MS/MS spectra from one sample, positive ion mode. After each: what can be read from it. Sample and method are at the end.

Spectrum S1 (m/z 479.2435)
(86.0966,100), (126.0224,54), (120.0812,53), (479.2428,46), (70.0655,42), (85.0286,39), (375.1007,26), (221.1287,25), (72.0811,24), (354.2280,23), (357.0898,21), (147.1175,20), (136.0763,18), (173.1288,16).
Small ions: 173.1288 C8H17N2O2+, 147.1175 C11H15+, 136.0763 C8H10NO+, 120.0812 C8H10N+, 86.0966 C5H12N+, 85.0286 C4H5O2+, 72.0811 C4H10N+, 70.0655 C4H8N+. Often a marker: 136.0763 (tyrosine immonium), 120.0812 (phenylalanine immonium), 86.0966 (leucine or isoleucine immonium); isomers are possible. Candidate ion formulas, none certain: C21H39N2O8S+ (score 0.13, explains 90%). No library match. Eluted at 158 s.

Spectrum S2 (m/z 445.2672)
(86.0966,100) = C5H12N+, (72.0812,25) = C4H10N+, (103.0392,20) = C4H7O3+, (243.1343,20) = C11H19N2O4+, (215.1395,19) = C10H19N2O3+, (89.0599,15) = C4H9O2+, (203.1397,12) = C9H19N2O3+, (70.0655,9) = C4H8N+, (132.1025,9) = C6H14NO2+, (133.0865,9) = C6H13O3+, (116.0710,7) = C5H10NO2+, (199.1815,6) = C11H23N2O+, (87.1000,6), (110.0716,6) = C5H8N3+.
Likely formula C20H36N4O7 ([M+H]+, ion C20H37N4O7+). Eluted at 127 s.

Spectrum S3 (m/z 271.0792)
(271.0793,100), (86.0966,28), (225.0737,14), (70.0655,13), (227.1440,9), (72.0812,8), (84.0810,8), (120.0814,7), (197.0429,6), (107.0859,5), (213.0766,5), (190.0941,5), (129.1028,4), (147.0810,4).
Mass differences fit CH2O2 to 225.0737. Small ions: 120.0814 C8H10N+, 107.0859 C8H11+, 84.0810 C5H10N+, 70.0655 C4H8N+. Often a marker: 120.0814 (phenylalanine immonium), 84.0810 (lysine or pipecolate immonium), 70.0655 (proline immonium); isomers are possible. Formula: undetermined. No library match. Eluted at 136 s.

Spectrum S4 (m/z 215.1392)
(154.1230,100) = C9H16NO+ loss of CH3NO2, (172.1336,40) = C9H18NO2+ loss of HNCO, (70.0655,39) = C4H8N+ loss of C6H11NO3, (72.0812,32) = C4H10N+ loss of C6H9NO3, (137.0967,24) = C9H13O+ loss of CH6N2O2, (109.1016,21) = C8H13+ loss of C2H6N2O3, (116.0710,17) = C5H10NO2+ loss of C5H9NO, (56.0500,14) = C3H6N+ loss of C7H13NO3, (155.1263,12), (215.1392,12) = precursor, (86.0967,11) = C5H12N+ loss of C5H7NO3, (67.0547,10) = C5H7+ loss of C5H12N2O3, (153.0916,8) = C9H13O2+ loss of CH6N2O, (69.0703,7) = C5H9+ loss of C5H10N2O3.
Ion formula C10H19N2O3+; adduct and structure open. A better scan would help confirm this. Eluted at 129 s.

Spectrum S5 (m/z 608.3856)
(89.0599,100) = C4H9O2+, (133.0865,61) = C6H13O3+, (86.0966,32), (70.0655,26), (187.1448,17), (177.1127,16) = C8H17O4+, (72.0812,13), (87.0443,13) = C4H7O2+, (120.0812,11), (215.1395,10), (136.0763,8), (110.0716,8), (74.0604,6), (84.0446,4).
Ion formula probably C26H58NO14+. Eluted at 147 s.

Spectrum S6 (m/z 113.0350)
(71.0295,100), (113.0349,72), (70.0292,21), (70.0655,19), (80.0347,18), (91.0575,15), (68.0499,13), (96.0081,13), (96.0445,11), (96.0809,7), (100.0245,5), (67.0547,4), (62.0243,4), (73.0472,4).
Likely formula C4H4N2O2 ([M+H]+, ion C4H5N2O2+). Some main peaks are unassigned, so the spectrum may be mixed. Eluted at 124 s.

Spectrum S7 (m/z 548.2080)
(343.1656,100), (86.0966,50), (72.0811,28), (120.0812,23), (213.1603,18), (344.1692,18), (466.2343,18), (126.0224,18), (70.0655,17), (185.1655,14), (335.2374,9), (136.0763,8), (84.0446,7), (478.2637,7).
Small ions: 136.0763 C8H10NO+, 120.0812 C8H10N+, 86.0966 C5H12N+, 84.0446 C4H6NO+, 72.0811 C4H10N+, 70.0655 C4H8N+. Often a marker: 120.0812 (phenylalanine immonium), 86.0966 (leucine or isoleucine immonium), 70.0655 (proline immonium); isomers are possible. Formula: undetermined. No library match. Eluted at 168 s.

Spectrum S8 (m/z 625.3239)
(343.1657,100) = C19H23N2O4+, (86.0966,71) = C5H12N+, (344.1727,68) = C16H26NO7+, (70.0655,54) = C4H8N+, (72.0811,38) = C4H10N+, (625.3248,31) = precursor, (501.2470,28) = C26H35N3O7+•, (120.0812,27) = C8H10N+, (428.2187,20) = C23H30N3O5+ loss of C10H15NO3, (345.1786,17), (136.0764,16) = C8H10NO+, (180.1024,16) = C10H14NO2+, (500.2396,15) = C26H34N3O7+ loss of C7H11NO, (331.1661,12) = C18H23N2O4+.
Ion formula probably C33H45N4O8+. Another ion of the same compound would help confirm this. Eluted at 169 s.

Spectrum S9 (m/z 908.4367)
(70.0655,100) = C4H8N+, (228.1346,71) = C10H18N3O3+, (233.1288,69) = C13H17N2O2+, (506.2632,49), (229.1187,44) = C10H17N2O4+, (136.0763,44) = C8H10NO+, (261.1237,34) = C14H17N2O3+, (72.0811,33) = C4H10N+, (246.1452,32) = C10H20N3O4+, (389.1825,32), (181.0613,27) = C8H9N2O3+, (101.0712,23) = C4H9N2O+, (183.1135,21) = C9H15N2O2+, (60.0449,19) = C2H6NO+.
Ion formula probably C40H62N9O15+. Eluted at 135 s.

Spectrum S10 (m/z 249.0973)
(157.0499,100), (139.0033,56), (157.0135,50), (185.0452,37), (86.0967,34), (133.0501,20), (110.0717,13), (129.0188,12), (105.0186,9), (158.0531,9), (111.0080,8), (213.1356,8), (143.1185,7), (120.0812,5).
Small ions: 129.0188 C5H5O4+, 120.0812 C8H10N+, 110.0717 C5H8N3+, 105.0186 C3H5O4+, 86.0967 C5H12N+. Often a marker: 86.0967 (leucine or isoleucine immonium); isomers are possible. Formula: undetermined. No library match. Eluted at 136 s.

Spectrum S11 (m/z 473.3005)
(86.0967,100) = C5H12N+, (72.0812,46) = C4H10N+, (243.1344,24) = C11H19N2O4+, (70.0655,18) = C4H8N+, (185.1656,18) = C10H21N2O+, (215.1395,17) = C10H19N2O3+, (120.0813,13) = C8H10N+, (229.1189,10) = C10H17N2O4+, (213.1605,10) = C11H21N2O2+, (132.1025,9) = C6H14NO2+, (197.1293,9) = C10H17N2O2+, (102.0552,9) = C4H8NO2+, (110.0717,9) = C5H8N3+, (229.1552,8) = C11H21N2O3+.
Likely formula C22H40N4O7 ([M+H]+, ion C22H41N4O7+). Eluted at 155 s.

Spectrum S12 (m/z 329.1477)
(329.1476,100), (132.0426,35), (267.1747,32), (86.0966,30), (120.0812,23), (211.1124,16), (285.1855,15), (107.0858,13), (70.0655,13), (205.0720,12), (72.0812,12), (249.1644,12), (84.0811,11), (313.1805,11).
Small ions: 120.0812 C8H10N+, 107.0858 C8H11+, 86.0966 C5H12N+, 84.0811 C5H10N+, 72.0812 C4H10N+, 70.0655 C4H8N+. Often a marker: 120.0812 (phenylalanine immonium), 86.0966 (leucine or isoleucine immonium), 84.0811 (lysine or pipecolate immonium); isomers are possible. Formula: undetermined. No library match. Eluted at 154 s.

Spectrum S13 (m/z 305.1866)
(180.1024,100) = C10H14NO2+ loss of C7H11NO, (164.0708,15) = C9H10NO2+ loss of C8H15NO, (124.0762,13) = C7H10NO+ loss of C10H15NO2, (181.1058,13), (136.0764,8) = C8H10NO+ loss of C9H15NO2, (152.0710,7) = C8H10NO2+ loss of C9H15NO, (126.0918,6) = C7H12NO+ loss of C10H13NO2, (138.0920,5) = C8H12NO+ loss of C9H13NO2, (166.0866,5) = C9H12NO2+ loss of C8H13NO, (182.0819,5) = C9H12NO3+ loss of C8H13N, (83.0858,4) = C6H11+.
Ion formula C17H25N2O3+; adduct and structure open. A better scan would help confirm this. Eluted at 165 s.

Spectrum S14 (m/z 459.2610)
(86.0967,100) = C5H12N+, (70.0655,54) = C4H8N+, (72.0812,33) = C4H10N+, (229.1551,27) = C11H21N2O3+, (136.0764,13) = C8H10NO+, (120.0813,12) = C8H10N+, (215.1395,12) = C10H19N2O3+, (227.1757,11) = C12H23N2O2+, (185.1656,10) = C10H21N2O+, (199.1815,10) = C11H23N2O+, (201.1243,7) = C9H17N2O3+, (233.1500,6) = C10H21N2O4+, (157.1339,6) = C8H17N2O+, (84.0446,6) = C4H6NO+.
Ion formula probably C24H35N4O5+. The call may need more than this one scan. Eluted at 142 s.
Possible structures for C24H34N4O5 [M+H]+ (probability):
CC(C)C(N)C(=O)N1CCCC1C(=O)N1CCCC1C(=O)NC(Cc1ccccc1)C(=O)O (in silico): 0.16
other: 0.84

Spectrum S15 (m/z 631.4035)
(86.0966,100) = C5H12N+, (72.0811,62) = C4H10N+, (70.0655,45) = C4H8N+, (185.1655,33) = C10H21N2O+, (213.1603,25) = C11H21N2O2+, (120.0812,16) = C8H10N+, (270.1451,13) = C12H20N3O4+, (171.0767,12) = C7H11N2O3+, (187.1082,11) = C8H15N2O3+, (159.1130,10) = C7H15N2O2+, (74.0603,9) = C3H8NO+, (201.1243,9) = C9H17N2O3+, (136.0764,9) = C8H10NO+, (173.1291,8) = C8H17N2O2+.
Tentatively CC(C)CC(N)C(=O)NC(C(=O)NC(C(=O)NC(C(=O)NC(CO)C(=O)NC(CC(C)C)C(=O)O)C(C)C)C(C)O)C(C)C or a related isomer (C29H54N6O9, [M+H]+). Eluted at 157 s.

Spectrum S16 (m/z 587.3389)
(86.0967,100) = C5H12N+, (72.0812,48) = C4H10N+, (70.0655,36) = C4H8N+, (229.1187,30) = C10H17N2O4+, (228.1347,22) = C10H18N3O3+, (201.1243,18) = C9H17N2O3+, (183.1136,10) = C9H15N2O2+, (242.1503,9) = C11H20N3O3+, (84.0447,9) = C4H6NO+, (143.1185,8) = C7H15N2O+, (101.0712,8) = C4H9N2O+, (120.0812,7) = C8H10N+, (215.1396,7) = C10H19N2O3+, (102.0552,6) = C4H8NO2+.
Ion formula probably C26H47N6O9+. Eluted at 141 s.

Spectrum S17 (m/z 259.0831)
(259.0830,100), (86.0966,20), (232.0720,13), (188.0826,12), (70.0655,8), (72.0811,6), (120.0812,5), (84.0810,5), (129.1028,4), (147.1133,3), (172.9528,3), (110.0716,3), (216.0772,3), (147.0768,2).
Likely formula C12H10N4O3 ([M+H]+, ion C12H11N4O3+). Eluted at 115 s.

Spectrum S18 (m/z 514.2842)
(126.0225,100) = C2H8NO3S+, (208.0645,85) = C7H14NO4S+, (335.2375,75) = C24H31O+ loss of C2H13NO6S, (86.0966,55) = C5H12N+, (70.0655,39) = C4H8N+, (336.2409,22), (72.0811,20) = C4H10N+, (211.1488,18) = C16H19+, (460.2523,15) = C26H38NO4S+ loss of 3 H2O, (120.0812,11) = C8H10N+, (317.2270,11) = C24H29+ loss of C2H15NO7S, (261.1643,10) = C20H21+, (253.1590,10) = C18H21O+, (330.2031,9).
Ion formula C26H44NO7S+; adduct and structure open. A better scan would help confirm this. Eluted at 154 s.

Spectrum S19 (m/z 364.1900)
(86.0967,100) = C5H12N+, (70.0655,58) = C4H8N+, (187.1449,35) = C9H19N2O2+ loss of C6H11NO3S, (72.0812,20) = C4H10N+, (215.1395,19) = C10H19N2O3+ loss of C5H11NO2S, (74.0604,16) = C3H8NO+, (150.0588,16) = C5H12NO2S+, (157.1339,15) = C8H17N2O+, (251.1065,15) = C9H19N2O4S+ loss of C6H11NO, (120.0449,13) = C7H6NO+, (120.0812,13) = C8H10N+, (171.1132,12) = C8H15N2O2+ loss of C7H15NO3S, (142.1232,11) = C8H16NO+, (110.0716,10) = C5H8N3+.
Ion formula probably C15H30N3O5S+. Eluted at 109 s.
Possible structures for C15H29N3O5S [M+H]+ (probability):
Ile-Thr-Met, CCC(C)C(N)C(=O)NC(C(=O)NC(CCSC)C(=O)O)C(C)O: 0.25
Leu-Thr-Met, CSCCC(NC(=O)C(NC(=O)C(N)CC(C)C)C(C)O)C(=O)O: 0.05
other: 0.70

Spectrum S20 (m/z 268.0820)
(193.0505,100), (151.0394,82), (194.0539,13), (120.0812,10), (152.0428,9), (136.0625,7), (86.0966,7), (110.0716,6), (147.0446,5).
Mass differences fit C2H5NO2 to 193.0505. Candidate ion formulas, none certain: C12H14NO6+ (score 0.69, explains 69%). Assuming C12H14NO6+: peaks explained: 193.0505 C10H9O4+, 151.0394 C8H7O3+, 147.0446 C9H7O2+, 120.0812 C8H10N+. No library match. Eluted at 131 s.

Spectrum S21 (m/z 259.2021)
(86.0967,100) = C5H12N+ loss of C8H15NO3, (146.1181,30) = C7H16NO2+ loss of C6H11NO, (223.1445,11), (87.1000,5), (241.1550,5), (154.1231,5) = C9H16NO+ loss of C4H11NO2, (69.0703,5) = C5H9+ loss of C8H18N2O3, (259.2021,4) = precursor.
Tentatively Leu-leu-ome, COC(=O)C(CC(C)C)NC(=O)C(N)CC(C)C or a related isomer (C13H26N2O3, [M+H]+). Eluted at 153 s.
Possible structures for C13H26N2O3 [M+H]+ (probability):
Leu-leu-ome, COC(=O)C(CC(C)C)NC(=O)C(N)CC(C)C: 0.50
other: 0.50

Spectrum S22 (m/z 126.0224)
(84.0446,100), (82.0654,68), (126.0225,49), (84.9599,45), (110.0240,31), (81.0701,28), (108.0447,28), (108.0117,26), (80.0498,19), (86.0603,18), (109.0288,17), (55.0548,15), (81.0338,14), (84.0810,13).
Ion formula C2H8NO3S+; adduct and structure open. Some main peaks are unassigned, so the spectrum may be mixed. Eluted at 139 s.

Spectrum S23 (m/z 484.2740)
(126.0225,100) = C2H8NO3S+, (86.0966,73) = C5H12N+, (70.0655,40) = C4H8N+, (323.2374,25) = C23H31O+ loss of C2H11NO5S, (466.2627,20) = C25H40NO5S+ loss of H2O, (216.1387,18) = C14H18NO+, (206.1182,14) = C12H16NO2+, (72.0811,13) = C4H10N+, (120.0813,13) = C8H10N+, (110.0716,13), (341.2484,12) = C23H33O2+ loss of C2H9NO4S, (159.1172,11) = C12H15+, (318.2178,10), (281.2269,10) = C21H29+.
Likely formula C25H41NO6S ([M+H]+, ion C25H42NO6S+). Eluted at 167 s.

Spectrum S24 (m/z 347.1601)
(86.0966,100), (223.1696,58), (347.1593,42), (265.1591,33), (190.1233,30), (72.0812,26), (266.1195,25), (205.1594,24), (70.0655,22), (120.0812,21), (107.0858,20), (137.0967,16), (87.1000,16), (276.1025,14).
Small ions: 137.0967 C9H13O+, 120.0812 C8H10N+, 107.0858 C8H11+, 86.0966 C5H12N+, 72.0812 C4H10N+, 70.0655 C4H8N+. Often a marker: 120.0812 (phenylalanine immonium), 86.0966 (leucine or isoleucine immonium), 70.0655 (proline immonium); isomers are possible. Formula: undetermined. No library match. Eluted at 142 s.

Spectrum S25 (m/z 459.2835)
(86.0966,100) = C5H12N+, (72.0812,45) = C4H10N+, (201.1243,23) = C9H17N2O3+, (229.1187,21) = C10H17N2O4+, (70.0655,18) = C4H8N+, (215.1395,16) = C10H19N2O3+, (231.1707,16) = C11H23N2O3+, (183.1136,10) = C9H15N2O2+, (243.1344,10) = C11H19N2O4+, (199.1814,9) = C11H23N2O+, (216.0983,7) = C8H14N3O4+, (247.1115,7) = C18H15O+, (217.1550,6) = C10H21N2O3+, (102.0552,6) = C4H8NO2+.
Ion formula probably C21H39N4O7+. Eluted at 132 s.

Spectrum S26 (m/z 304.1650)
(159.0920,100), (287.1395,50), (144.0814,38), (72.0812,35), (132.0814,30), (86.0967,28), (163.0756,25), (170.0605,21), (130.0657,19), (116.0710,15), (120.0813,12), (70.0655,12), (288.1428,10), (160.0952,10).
Mass differences fit NH3 to 287.1395. Candidate ion formulas, none certain: C16H22N3O3+ (score 0.84, explains 90%). The first would be C16H21N3O3 as [M+H]+. Assuming C16H22N3O3+: fragment formulas: 287.1395 C16H19N2O3+, 170.0605 C11H8NO+, 163.0756 C10H11O2+, 159.0920 C10H11N2+, 144.0814 C10H10N+, 132.0814 C9H10N+, 130.0657 C9H8N+, 120.0813 C8H10N+, 116.0710 C5H10NO2+, 86.0967 C5H12N+, 72.0812 C4H10N+, 70.0655 C4H8N+. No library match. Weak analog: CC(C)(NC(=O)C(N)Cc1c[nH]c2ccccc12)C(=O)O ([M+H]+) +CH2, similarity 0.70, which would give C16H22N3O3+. Eluted at 116 s.

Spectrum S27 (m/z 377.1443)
(243.0880,100), (377.1462,90) = precursor, (86.0966,65) = C5H12N+, (104.0531,52), (72.0811,39) = C4H10N+, (70.0655,25) = C4H8N+, (137.0603,24) = C8H9O2+, (56.0500,20) = C3H6N+, (120.0812,20) = C8H10N+, (175.0760,18) = C11H11O2+, (179.0709,15) = C10H11O3+ loss of C7H10N4O3, (163.0756,15) = C10H11O2+, (219.0802,14), (247.0750,14) = C15H9N3O+•.
[M+H]+ of C17H20N4O6, probably Riboflavin, Cc1cc2nc3c(=O)[nH]c(=O)nc-3n(CC(O)C(O)C(O)CO)c2cc1C. Eluted at 121 s.
Possible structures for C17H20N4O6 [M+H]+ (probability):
Riboflavin, Cc1cc2nc3c(=O)[nH]c(=O)nc-3n(CC(O)C(O)C(O)CO)c2cc1C: 0.75
Cc1cc2nc3[nH]c(=O)n(CC(O)C(O)C(O)CO)c(=O)c3nc2cc1C: 0.04
other: 0.21

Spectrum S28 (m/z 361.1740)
(361.1742,100) = precursor, (204.0638,55) = C9H11NNaO3+ loss of C8H15NO2, (81.0701,14) = C6H9+, (291.1960,13), (86.0966,12) = C5H12N+, (95.0857,11) = C7H11+, (121.1017,11) = C9H13+, (137.0968,10) = C9H13O+, (107.0859,10) = C8H11+, (309.2065,9), (93.0700,9) = C7H9+, (135.0811,9) = C9H11O+, (109.1015,8) = C8H13+, (315.1597,8).
Ion formula probably C17H26N2NaO5+. Another ion of the same compound would help confirm this. Eluted at 170 s.

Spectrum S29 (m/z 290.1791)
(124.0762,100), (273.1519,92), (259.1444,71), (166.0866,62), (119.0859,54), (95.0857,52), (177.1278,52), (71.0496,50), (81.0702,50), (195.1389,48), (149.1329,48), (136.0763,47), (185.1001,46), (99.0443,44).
Mass differences fit NH3 to 273.1519. Small ions: 99.0443 C5H7O2+, 95.0857 C7H11+, 81.0702 C6H9+, 71.0496 C4H7O+. Formula: undetermined. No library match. Eluted at 171 s.

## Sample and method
Species: Mus musculus
Mass spectrometer: Q Exactive
Material: feces
Study: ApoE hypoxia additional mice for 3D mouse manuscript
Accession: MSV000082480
